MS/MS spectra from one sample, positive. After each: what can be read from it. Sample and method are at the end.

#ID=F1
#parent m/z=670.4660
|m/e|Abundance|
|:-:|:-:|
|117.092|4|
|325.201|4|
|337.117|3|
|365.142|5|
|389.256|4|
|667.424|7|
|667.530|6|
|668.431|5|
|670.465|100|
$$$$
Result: Best ion formula, uncertain: C38H65NNaO7+. This ion alone may not settle the call. RT 523 s.

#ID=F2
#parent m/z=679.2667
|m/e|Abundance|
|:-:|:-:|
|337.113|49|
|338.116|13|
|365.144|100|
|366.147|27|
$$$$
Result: Ranked ion formulas (unconfirmed): C33H43O15+ (86% of fragment height). RT 491 s.

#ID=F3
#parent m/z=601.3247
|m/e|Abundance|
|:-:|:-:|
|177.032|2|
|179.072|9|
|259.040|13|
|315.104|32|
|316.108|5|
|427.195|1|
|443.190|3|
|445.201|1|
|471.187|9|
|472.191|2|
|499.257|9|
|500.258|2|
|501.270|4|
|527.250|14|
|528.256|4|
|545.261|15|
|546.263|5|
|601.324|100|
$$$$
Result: Precursor loses C4H8 to 545.261. Ranked ion formulas (unconfirmed): C30H49O12+ (95% of fragment height). RT 491 s.

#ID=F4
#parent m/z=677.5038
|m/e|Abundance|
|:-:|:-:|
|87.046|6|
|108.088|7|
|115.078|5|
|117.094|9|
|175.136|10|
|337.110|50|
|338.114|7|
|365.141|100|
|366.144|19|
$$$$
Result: Best ion formula, uncertain: C37H70N2NaO7+. A better scan would help confirm this. RT 539 s.

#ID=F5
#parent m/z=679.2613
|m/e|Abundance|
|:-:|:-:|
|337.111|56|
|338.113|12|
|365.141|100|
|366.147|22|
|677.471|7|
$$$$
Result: Ranked ion formulas (unconfirmed): C33H43O15+ (84% of fragment height). RT 522 s.

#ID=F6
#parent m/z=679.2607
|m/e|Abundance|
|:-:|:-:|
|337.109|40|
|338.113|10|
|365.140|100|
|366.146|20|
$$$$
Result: Ranked ion formulas (unconfirmed): C33H43O15+ (83% of fragment height). RT 557 s.

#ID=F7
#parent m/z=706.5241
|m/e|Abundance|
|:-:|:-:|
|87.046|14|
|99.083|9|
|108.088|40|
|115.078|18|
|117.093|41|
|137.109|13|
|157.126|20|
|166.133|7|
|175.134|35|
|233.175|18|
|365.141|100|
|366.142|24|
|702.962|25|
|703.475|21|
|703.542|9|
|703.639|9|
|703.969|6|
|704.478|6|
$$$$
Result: Best ion formula, uncertain: C41H73NO6P+. This ion alone may not settle the call. RT 550 s.

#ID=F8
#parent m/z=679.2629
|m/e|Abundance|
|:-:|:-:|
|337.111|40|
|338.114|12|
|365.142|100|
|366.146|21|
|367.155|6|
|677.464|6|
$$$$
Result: Ranked ion formulas (unconfirmed): C33H43O15+ (81% of fragment height). RT 520 s.

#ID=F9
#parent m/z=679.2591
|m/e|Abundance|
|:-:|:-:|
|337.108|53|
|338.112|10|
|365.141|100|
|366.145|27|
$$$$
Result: Ranked ion formulas (unconfirmed): C33H43O15+ (88% of fragment height). RT 558 s.

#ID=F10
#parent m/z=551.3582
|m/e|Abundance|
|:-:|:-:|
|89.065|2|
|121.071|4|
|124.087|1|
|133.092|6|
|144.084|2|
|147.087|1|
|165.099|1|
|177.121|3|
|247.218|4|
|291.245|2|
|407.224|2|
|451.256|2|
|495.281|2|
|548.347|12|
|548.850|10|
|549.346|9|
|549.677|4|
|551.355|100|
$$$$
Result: Best ion formula, uncertain: C29H52NaO8+. This ion alone may not settle the call. RT 420 s.

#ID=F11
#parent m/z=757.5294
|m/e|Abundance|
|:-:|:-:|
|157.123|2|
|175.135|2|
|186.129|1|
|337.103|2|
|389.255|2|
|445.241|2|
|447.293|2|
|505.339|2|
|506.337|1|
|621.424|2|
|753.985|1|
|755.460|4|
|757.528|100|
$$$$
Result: Best ion formula, uncertain: C42H75N2NaO6P+. This ion alone may not settle the call. Confidence 0.76. RT 559 s.

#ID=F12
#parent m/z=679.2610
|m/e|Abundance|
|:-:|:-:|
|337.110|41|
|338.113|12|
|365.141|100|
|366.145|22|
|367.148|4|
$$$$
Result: Ranked ion formulas (unconfirmed): C33H43O15+ (83% of fragment height). RT 554 s.

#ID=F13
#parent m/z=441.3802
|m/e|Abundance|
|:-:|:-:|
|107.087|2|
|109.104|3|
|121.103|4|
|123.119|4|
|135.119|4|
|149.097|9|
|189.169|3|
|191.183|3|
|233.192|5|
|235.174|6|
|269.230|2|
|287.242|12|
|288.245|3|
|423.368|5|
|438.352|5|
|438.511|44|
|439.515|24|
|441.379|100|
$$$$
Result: Precursor loses H2O to 423.368. Low-mass fragments fit 135.119 C10H15+, 123.119 C9H15+, 121.103 C9H13+, 107.087 C8H11+. RT 534 s.

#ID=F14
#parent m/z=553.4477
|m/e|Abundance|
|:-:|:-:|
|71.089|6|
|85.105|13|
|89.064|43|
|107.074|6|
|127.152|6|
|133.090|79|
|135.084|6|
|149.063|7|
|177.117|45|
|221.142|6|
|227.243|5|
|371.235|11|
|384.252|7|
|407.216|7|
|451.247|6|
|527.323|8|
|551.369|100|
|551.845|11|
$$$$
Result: Best ion formula, uncertain: C28H61N2O8+. This ion alone may not settle the call. RT 438 s.

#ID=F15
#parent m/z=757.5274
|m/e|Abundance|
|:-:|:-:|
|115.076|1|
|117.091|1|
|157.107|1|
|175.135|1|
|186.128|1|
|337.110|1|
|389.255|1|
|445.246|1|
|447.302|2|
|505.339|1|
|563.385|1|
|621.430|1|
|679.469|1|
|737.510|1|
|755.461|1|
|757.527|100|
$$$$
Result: Best ion formula, uncertain: C42H75N2NaO6P+. This ion alone may not settle the call. Confidence 0.86. RT 561 s.

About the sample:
Source: Homo sapiens
Acquired on: maXis
Preparation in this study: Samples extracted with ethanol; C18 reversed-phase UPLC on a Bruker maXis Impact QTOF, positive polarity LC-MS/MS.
Method: C18 RP-UPLC maXis Impact positive mode
Material: skin swab
Clinical group: healthy late preterm infant
